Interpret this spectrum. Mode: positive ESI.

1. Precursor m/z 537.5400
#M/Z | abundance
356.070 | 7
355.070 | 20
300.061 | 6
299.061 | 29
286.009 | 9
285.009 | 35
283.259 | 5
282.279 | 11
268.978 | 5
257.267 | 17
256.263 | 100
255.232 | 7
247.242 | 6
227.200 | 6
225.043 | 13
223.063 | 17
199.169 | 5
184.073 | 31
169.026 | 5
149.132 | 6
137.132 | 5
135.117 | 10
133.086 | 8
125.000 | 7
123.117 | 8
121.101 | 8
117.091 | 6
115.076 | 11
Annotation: By mass alone: 149.132 C11H17+, 137.132 C10H17+, 135.117 C10H15+, 123.117 C9H15+, 121.101 C9H13+, 117.091 C6H13O2+, 115.076 C6H11O2+. RT = 2298 s

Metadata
Species: Theonella swinhoei
Acquired on: Q Exactive
Study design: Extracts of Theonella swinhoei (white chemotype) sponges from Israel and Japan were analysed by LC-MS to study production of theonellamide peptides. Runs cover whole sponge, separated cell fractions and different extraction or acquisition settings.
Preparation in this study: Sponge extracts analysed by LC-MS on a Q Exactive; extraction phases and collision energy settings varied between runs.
Study: Theonella swinhoei (white chemotype)
